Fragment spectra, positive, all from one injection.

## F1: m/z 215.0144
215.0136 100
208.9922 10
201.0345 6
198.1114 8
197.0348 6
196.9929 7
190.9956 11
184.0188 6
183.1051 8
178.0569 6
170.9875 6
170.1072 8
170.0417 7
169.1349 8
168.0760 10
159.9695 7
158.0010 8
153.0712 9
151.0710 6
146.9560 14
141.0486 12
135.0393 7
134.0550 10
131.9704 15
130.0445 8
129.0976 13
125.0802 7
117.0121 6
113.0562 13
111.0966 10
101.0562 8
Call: Best ion formula, uncertain: C6H8NaO7+. This ion alone may not settle the call. tR 21 s.

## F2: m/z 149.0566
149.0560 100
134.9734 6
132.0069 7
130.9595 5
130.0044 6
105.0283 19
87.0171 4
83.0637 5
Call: Best ion formula, uncertain: C7H10NaO2+. This scan alone may not settle the call. tR 9 s.

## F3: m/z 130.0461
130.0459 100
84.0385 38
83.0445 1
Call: Best ion formula, uncertain: C3H9NNaO3+. This scan alone may not settle the call. tR 21 s.

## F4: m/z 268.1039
268.1031 53 C10H14N5O4+ precursor
250.0229 2
249.1389 3
231.0653 4
226.0551 3
224.1032 2
221.0623 3
221.0462 2
214.9885 2
210.0462 4
208.1269 3
197.0038 2
183.0128 4 C5H3N4O4+ (loss of C5H11N)
181.0386 3
169.0301 2
168.1076 2
158.9785 3
153.9887 2
152.0592 2
147.0626 3
137.0637 16
137.0419 4
136.0572 100
133.0669 4
Call: Tentatively Adenosine, Nc1ncnc2c1ncn2C1OC(CO)C(O)C1O or a related isomer (C10H13N5O4, [M+H]+). This scan alone may not settle the call. Estimated probability 0.61. tR 24 s.
Ranked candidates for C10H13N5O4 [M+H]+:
Adenosine, Nc1ncnc2c1ncn2C1OC(CO)C(O)C1O (0.30)
other (0.70)

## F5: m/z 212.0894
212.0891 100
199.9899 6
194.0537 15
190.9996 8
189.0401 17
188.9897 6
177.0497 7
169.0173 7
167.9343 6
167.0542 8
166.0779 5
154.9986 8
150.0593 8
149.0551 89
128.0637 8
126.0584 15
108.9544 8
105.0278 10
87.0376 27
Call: Best ion formula, uncertain: C10H14NO4+. This scan alone may not settle the call. Some main peaks are unassigned, so the spectrum may be mixed. tR 34 s.

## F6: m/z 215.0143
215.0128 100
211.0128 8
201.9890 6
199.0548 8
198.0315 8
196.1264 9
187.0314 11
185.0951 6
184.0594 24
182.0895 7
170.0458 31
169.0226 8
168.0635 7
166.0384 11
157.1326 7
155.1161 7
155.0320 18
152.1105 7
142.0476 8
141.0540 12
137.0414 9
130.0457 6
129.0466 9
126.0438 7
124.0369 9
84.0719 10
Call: Ion formula C6H8NaO7+; adduct and structure open. This ion alone may not settle the call. tR 20 s.

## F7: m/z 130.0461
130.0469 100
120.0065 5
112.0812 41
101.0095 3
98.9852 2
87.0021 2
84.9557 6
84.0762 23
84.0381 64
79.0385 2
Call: Best ion formula, uncertain: C3H9NNaO3+. This scan alone may not settle the call. tR 18 s.

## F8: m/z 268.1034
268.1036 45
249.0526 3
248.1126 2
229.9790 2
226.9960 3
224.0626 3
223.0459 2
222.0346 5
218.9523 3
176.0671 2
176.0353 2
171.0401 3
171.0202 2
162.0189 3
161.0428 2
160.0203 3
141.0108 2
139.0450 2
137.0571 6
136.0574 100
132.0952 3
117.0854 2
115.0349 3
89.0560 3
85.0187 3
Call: Best ion formula, uncertain: C10H14N5O4+. Estimated probability 0.58. tR 23 s.

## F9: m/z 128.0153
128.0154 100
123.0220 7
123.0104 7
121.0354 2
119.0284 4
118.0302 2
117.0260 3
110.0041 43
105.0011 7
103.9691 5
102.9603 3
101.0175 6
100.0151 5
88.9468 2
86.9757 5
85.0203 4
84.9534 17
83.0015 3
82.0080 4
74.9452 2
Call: Ion formula C5H6NOS+; adduct and structure open. This scan alone may not settle the call. tR 11 s.

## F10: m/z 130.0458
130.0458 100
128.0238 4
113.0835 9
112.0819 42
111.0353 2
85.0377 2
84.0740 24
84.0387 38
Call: Best ion formula, uncertain: C3H9NNaO3+. This scan alone may not settle the call. tR 17 s.

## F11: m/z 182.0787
182.0796 82 C7H13NNaO3+ precursor
177.0038 2
176.9818 3
176.0175 3
167.0470 3
166.0492 2
165.8385 2
165.0523 100 C7H10NaO3+ (loss of NH3)
164.0688 4
162.0116 4
159.9677 5
147.0425 10
140.9611 2
140.0548 2
137.0753 5
136.0733 77 C6H11NNaO+ (loss of CH2O2)
135.9621 3
134.9957 2
132.0424 2
123.0395 13 C5H8NaO2+ (loss of C2H5NO)
122.0522 5
119.0457 7 C6H8NaO+ (loss of CH5NO2)
117.0331 2
112.9403 2
96.0385 2
90.9478 5
Call: Best ion formula, uncertain: C7H13NNaO3+. This scan alone may not settle the call. Estimated probability 0.76. tR 22 s.

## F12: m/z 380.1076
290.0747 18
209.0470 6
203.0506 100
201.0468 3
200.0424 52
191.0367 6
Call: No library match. Ranked ion formulas (unconfirmed): C16H18N3O8+, score 0.44. Losses from the precursor: C6H12O6 to 200.0424. tR 14 s.

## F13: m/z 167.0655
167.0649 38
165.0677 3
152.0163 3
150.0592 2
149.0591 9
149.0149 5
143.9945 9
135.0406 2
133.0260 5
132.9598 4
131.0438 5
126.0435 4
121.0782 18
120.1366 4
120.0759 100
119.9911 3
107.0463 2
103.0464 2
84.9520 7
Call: Best ion formula, uncertain: C4H11N2O5+. This ion alone may not settle the call. tR 40 s.

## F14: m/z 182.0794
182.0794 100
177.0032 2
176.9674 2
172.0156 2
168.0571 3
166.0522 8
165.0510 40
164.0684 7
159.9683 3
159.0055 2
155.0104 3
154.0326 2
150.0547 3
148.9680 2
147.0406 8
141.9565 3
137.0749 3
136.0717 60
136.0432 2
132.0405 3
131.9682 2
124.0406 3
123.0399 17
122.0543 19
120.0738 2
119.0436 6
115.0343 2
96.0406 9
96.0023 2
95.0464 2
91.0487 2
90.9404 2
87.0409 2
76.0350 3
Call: Ion formula C9H12NO3+; adduct and structure open. This scan alone may not settle the call. tR 20 s.

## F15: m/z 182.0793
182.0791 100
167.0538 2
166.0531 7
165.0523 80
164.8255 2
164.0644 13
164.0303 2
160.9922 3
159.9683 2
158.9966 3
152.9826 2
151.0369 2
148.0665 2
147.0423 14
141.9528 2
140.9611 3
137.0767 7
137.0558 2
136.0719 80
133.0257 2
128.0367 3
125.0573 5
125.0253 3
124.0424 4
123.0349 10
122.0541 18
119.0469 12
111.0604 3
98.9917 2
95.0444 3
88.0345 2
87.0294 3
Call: Ion formula C9H12NO3+; adduct and structure open. This scan alone may not settle the call. tR 21 s.

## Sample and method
Source: Homo sapiens
Instrument: maXis
Study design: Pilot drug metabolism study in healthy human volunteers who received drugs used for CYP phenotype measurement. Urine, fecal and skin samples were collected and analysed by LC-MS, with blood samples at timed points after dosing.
Clinical group: healthy
Material: skin
Project: DrugMetabolism
